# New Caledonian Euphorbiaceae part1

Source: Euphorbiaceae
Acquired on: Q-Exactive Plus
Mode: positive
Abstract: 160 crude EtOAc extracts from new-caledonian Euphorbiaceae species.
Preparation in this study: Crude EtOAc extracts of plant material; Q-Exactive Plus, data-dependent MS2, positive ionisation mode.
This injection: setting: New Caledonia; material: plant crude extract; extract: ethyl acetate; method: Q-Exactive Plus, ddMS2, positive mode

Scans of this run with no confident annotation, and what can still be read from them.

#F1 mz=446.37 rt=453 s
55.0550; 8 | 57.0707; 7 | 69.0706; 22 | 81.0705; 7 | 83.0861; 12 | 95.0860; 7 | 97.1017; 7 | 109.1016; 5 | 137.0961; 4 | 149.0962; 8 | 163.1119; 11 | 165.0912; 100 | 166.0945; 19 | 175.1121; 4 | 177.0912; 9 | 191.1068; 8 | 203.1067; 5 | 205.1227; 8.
Best ion formula, uncertain: C29H49O3+. The selected precursor is its M+1 isotope peak. (p = 0.66)

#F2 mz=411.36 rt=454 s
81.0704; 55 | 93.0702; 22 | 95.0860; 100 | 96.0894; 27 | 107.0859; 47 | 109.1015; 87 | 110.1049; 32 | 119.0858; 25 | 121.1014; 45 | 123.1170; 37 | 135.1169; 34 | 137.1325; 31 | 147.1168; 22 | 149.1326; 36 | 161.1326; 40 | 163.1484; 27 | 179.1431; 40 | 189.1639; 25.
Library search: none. No confident formula. By mass alone: 163.1484 C12H19+, 137.1325 C10H17+, 119.0858 C9H11+, 109.1015 C8H13+, 107.0859 C8H11+, 95.0860 C7H11+, 93.0702 C7H9+, 81.0704 C6H9+.

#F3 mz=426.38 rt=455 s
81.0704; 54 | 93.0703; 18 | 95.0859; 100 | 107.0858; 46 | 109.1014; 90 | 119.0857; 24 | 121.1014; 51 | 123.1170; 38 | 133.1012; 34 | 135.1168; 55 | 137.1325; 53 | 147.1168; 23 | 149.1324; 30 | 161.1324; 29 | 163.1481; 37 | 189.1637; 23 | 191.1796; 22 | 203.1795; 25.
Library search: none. No confident formula. By mass alone: 163.1481 C12H19+, 137.1325 C10H17+, 119.0857 C9H11+, 109.1014 C8H13+, 107.0858 C8H11+, 95.0859 C7H11+, 93.0703 C7H9+, 81.0704 C6H9+.

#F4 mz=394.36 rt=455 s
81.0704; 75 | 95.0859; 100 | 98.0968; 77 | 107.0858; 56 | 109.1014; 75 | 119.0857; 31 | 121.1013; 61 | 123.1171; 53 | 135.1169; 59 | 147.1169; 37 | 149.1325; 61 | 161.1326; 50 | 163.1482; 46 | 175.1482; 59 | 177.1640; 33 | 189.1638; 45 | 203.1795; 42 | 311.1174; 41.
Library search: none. No confident formula. By mass alone: 163.1482 C12H19+, 119.0857 C9H11+, 109.1014 C8H13+, 107.0858 C8H11+, 98.0968 C6H12N+, 95.0859 C7H11+, 81.0704 C6H9+.

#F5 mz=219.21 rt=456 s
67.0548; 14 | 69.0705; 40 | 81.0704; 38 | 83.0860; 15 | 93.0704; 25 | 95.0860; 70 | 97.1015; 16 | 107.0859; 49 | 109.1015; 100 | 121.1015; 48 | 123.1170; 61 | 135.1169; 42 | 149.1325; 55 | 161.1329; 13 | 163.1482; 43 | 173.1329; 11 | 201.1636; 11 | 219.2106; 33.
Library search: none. No confident formula. By mass alone: 163.1482 C12H19+, 109.1015 C8H13+, 107.0859 C8H11+, 97.1015 C7H13+, 95.0860 C7H11+, 93.0704 C7H9+, 83.0860 C6H11+, 81.0704 C6H9+, 69.0705 C5H9+, 67.0548 C5H7+.

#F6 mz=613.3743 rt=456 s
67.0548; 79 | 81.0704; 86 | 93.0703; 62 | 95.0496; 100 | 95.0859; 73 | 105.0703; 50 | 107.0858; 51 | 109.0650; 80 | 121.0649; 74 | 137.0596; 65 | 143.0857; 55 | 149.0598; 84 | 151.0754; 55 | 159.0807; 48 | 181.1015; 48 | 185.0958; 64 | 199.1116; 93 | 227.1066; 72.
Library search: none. No confident formula. By mass alone: 143.0857 C11H11+, 121.0649 C8H9O+, 109.0650 C7H9O+, 107.0858 C8H11+, 105.0703 C8H9+, 95.0859 C7H11+, 95.0496 C6H7O+, 93.0703 C7H9+, 81.0704 C6H9+, 67.0548 C5H7+.

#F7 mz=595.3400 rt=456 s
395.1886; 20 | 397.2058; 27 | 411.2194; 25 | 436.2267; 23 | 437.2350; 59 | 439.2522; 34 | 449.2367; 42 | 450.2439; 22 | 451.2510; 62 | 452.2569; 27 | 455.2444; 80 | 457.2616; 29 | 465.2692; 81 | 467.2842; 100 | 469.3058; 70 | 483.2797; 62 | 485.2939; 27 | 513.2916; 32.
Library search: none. No confident formula.

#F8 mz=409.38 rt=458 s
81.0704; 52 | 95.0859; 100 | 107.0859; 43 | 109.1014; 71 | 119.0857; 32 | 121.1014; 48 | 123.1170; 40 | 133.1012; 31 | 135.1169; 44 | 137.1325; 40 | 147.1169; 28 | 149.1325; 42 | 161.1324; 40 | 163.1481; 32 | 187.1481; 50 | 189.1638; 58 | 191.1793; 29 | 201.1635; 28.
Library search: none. No confident formula. By mass alone: 163.1481 C12H19+, 137.1325 C10H17+, 119.0857 C9H11+, 109.1014 C8H13+, 107.0859 C8H11+, 95.0859 C7H11+, 81.0704 C6H9+.

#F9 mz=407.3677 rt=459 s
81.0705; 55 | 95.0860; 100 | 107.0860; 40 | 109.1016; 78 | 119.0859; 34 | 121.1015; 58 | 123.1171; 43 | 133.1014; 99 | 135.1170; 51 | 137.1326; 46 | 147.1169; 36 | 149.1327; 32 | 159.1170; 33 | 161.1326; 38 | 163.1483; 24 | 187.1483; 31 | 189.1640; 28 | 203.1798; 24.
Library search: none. No confident formula. By mass alone: 163.1483 C12H19+, 137.1326 C10H17+, 119.0859 C9H11+, 109.1016 C8H13+, 107.0860 C8H11+, 95.0860 C7H11+, 81.0705 C6H9+.

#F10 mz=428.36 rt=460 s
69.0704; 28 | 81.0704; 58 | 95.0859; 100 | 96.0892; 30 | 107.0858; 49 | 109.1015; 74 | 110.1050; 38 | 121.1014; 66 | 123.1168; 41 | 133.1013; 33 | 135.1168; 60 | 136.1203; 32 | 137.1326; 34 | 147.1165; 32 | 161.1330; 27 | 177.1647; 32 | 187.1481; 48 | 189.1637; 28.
Composition C29H47O2+; not identified further. The selected precursor is its M+1 isotope peak. (p = 0.95)

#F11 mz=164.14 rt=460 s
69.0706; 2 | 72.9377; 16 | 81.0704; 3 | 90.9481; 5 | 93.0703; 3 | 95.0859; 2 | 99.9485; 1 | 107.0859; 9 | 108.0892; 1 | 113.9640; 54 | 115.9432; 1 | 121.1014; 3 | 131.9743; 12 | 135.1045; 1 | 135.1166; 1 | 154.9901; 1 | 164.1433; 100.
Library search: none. No confident formula.

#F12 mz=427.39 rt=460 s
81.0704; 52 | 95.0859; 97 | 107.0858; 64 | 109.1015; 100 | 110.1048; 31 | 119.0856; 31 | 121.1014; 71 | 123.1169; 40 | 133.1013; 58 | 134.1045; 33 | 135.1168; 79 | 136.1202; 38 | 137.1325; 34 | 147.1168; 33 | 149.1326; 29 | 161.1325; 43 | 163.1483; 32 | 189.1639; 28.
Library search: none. No confident formula. By mass alone: 163.1483 C12H19+, 137.1325 C10H17+, 119.0856 C9H11+, 109.1015 C8H13+, 107.0858 C8H11+, 95.0859 C7H11+, 81.0704 C6H9+.

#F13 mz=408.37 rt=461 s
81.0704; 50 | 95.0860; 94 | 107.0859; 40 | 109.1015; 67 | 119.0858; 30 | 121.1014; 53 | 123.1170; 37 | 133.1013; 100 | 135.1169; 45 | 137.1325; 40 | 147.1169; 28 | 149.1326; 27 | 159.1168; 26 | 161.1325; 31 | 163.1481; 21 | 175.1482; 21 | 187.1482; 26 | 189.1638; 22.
Composition C30H47+; not identified further. The selected precursor is its M+1 isotope peak. (p = 0.92)

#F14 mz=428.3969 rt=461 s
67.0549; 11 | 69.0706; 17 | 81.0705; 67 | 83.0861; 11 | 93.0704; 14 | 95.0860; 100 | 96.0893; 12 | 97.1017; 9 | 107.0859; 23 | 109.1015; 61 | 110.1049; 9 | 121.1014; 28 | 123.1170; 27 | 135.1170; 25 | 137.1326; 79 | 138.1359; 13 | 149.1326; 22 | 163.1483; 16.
Ion C30H51O+, likely [M+H]+ of C30H50O; structure open. The selected precursor is its M+1 isotope peak. (p = 0.81)

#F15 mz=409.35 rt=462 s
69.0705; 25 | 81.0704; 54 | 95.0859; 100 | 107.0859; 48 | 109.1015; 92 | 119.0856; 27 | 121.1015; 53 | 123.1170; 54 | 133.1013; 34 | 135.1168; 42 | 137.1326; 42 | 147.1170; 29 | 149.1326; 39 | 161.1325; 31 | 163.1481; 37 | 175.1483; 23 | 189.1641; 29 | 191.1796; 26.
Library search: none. No confident formula. By mass alone: 163.1481 C12H19+, 137.1326 C10H17+, 119.0856 C9H11+, 109.1015 C8H13+, 107.0859 C8H11+, 95.0859 C7H11+, 81.0704 C6H9+, 69.0705 C5H9+.

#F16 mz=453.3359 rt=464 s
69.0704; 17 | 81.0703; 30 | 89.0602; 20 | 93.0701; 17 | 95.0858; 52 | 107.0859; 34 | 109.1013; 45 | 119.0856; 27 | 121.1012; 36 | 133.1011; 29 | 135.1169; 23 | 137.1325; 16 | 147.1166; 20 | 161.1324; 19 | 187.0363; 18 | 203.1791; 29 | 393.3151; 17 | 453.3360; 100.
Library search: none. No confident formula. By mass alone: 137.1325 C10H17+, 119.0856 C9H11+, 109.1013 C8H13+, 107.0859 C8H11+, 95.0858 C7H11+, 93.0701 C7H9+, 89.0602 C4H9O2+, 81.0703 C6H9+, 69.0704 C5H9+.

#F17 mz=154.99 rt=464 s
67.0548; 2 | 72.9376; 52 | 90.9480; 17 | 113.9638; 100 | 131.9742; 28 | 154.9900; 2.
Likely inorganic or metal-containing ion. (p = 0.80)

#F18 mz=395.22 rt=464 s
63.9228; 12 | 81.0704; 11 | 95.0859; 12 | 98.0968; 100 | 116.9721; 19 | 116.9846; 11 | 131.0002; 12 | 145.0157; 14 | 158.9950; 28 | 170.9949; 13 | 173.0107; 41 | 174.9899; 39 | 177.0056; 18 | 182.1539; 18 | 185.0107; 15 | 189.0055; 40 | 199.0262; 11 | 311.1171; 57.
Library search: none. No confident formula. By mass alone: 98.0968 C6H12N+, 95.0859 C7H11+, 81.0704 C6H9+.

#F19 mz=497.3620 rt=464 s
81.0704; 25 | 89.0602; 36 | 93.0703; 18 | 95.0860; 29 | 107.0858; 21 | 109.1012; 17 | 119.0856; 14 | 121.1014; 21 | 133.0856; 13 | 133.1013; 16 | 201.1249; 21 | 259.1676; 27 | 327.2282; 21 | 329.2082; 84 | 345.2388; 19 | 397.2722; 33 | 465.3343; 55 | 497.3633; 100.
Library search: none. No confident formula. By mass alone: 119.0856 C9H11+, 109.1012 C8H13+, 107.0858 C8H11+, 95.0860 C7H11+, 93.0703 C7H9+, 89.0602 C4H9O2+, 81.0704 C6H9+.

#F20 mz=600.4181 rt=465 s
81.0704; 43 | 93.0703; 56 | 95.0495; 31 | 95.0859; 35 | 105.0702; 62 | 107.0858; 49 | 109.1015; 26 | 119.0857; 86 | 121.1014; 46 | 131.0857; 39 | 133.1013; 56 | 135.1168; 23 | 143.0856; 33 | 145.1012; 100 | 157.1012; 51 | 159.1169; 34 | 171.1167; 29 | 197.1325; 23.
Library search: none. No confident formula. By mass alone: 171.1167 C13H15+, 157.1012 C12H13+, 143.0856 C11H11+, 131.0857 C10H11+, 119.0857 C9H11+, 109.1015 C8H13+, 107.0858 C8H11+, 105.0702 C8H9+, 95.0859 C7H11+, 95.0495 C6H7O+, 93.0703 C7H9+, 81.0704 C6H9+.

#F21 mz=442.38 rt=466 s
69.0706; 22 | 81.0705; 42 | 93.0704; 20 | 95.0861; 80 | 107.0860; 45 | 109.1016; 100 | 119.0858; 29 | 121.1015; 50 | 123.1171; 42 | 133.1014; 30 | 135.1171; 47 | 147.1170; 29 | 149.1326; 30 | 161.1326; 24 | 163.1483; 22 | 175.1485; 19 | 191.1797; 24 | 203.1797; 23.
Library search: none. No confident formula. By mass alone: 163.1483 C12H19+, 119.0858 C9H11+, 109.1016 C8H13+, 107.0860 C8H11+, 95.0861 C7H11+, 93.0704 C7H9+, 81.0705 C6H9+.

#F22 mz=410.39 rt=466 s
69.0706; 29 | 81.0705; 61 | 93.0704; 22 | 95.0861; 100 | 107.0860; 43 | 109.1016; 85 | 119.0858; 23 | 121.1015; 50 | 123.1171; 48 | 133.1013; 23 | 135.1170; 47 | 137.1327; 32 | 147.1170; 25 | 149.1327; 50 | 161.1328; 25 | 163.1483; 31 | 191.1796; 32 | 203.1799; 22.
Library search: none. No confident formula. By mass alone: 163.1483 C12H19+, 137.1327 C10H17+, 119.0858 C9H11+, 109.1016 C8H13+, 107.0860 C8H11+, 95.0861 C7H11+, 93.0704 C7H9+, 81.0705 C6H9+, 69.0706 C5H9+.

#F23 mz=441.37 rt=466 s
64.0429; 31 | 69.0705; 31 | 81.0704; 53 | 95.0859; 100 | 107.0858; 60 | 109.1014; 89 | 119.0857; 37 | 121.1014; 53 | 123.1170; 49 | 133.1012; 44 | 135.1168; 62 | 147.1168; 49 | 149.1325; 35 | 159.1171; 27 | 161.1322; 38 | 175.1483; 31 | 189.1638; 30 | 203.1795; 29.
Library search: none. No confident formula. By mass alone: 119.0857 C9H11+, 109.1014 C8H13+, 107.0858 C8H11+, 95.0859 C7H11+, 81.0704 C6H9+, 69.0705 C5H9+.

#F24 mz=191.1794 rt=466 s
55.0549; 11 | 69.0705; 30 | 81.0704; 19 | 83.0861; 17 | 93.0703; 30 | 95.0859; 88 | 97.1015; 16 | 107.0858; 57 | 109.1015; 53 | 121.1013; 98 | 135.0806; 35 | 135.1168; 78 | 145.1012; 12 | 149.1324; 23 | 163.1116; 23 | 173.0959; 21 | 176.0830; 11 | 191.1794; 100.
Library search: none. No confident formula. By mass alone: 109.1015 C8H13+, 107.0858 C8H11+, 97.1015 C7H13+, 95.0859 C7H11+, 93.0703 C7H9+, 83.0861 C6H11+, 81.0704 C6H9+, 69.0705 C5H9+, 55.0549 C4H7+.

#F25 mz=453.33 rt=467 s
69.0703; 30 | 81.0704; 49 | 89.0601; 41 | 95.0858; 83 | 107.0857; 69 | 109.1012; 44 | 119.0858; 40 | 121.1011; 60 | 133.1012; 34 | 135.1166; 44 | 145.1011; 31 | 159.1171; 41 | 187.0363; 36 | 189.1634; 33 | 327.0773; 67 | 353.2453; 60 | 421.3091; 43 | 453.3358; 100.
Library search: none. No confident formula. By mass alone: 119.0858 C9H11+, 109.1012 C8H13+, 107.0857 C8H11+, 95.0858 C7H11+, 89.0601 C4H9O2+, 81.0704 C6H9+, 69.0703 C5H9+.
